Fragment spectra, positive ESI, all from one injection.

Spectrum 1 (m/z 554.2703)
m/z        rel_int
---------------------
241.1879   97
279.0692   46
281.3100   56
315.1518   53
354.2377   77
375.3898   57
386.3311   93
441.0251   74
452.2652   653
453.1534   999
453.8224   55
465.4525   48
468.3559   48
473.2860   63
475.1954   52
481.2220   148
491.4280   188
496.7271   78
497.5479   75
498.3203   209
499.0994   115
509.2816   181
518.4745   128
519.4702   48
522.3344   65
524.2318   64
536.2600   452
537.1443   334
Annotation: Mass differences fit H2O to 536.2600. Formula candidates: C24H46NO9P2+ 0.18. Observed at 828 s.

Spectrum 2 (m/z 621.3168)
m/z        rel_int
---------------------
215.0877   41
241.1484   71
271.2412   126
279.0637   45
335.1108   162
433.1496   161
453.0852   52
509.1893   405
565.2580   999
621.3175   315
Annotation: C33H51O7P2+; most likely C33H50O7P2 as [M+H]+. No structure assigned. Class: Benzene and substituted derivatives. A better scan would help confirm this. Observed at 829 s.
Structure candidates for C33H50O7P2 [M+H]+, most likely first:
- CC(C)(C)c1ccc(OP2OCC3(CO2)COP(=O)(Oc2ccc(C(C)(C)C)cc2C(C)(C)C)OC3)c(C(C)(C)C)c1 0.29
- CC(C)(C)c1ccc(OP2(=O)OCC3(CO2)COP(=O)(c2ccc(C(C)(C)C)cc2C(C)(C)C)OC3)c(C(C)(C)C)c1 (in silico) 0.03
- something else 0.68
Peaks:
- 509.1893 C25H35O7P2+
- 565.2580 C29H43O7P2+ (C4H8 lost)
- 621.3175 precursor

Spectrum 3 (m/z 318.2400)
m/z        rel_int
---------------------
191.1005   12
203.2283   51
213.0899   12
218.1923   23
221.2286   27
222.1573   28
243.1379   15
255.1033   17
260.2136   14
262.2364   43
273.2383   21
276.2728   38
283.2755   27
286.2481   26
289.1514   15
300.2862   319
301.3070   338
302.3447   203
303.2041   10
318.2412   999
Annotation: Tentative composition C18H33NNaO2+. This ion alone may not settle the call. Observed at 823 s.

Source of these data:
Organism: Mus musculus
Acquired on: LTQ Orbitrap Velos
Preparation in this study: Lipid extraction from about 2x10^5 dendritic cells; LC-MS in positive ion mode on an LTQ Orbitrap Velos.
Time: 0 h
Method: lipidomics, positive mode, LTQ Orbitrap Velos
Material: dendritic cells
Treatment: untreated
Title: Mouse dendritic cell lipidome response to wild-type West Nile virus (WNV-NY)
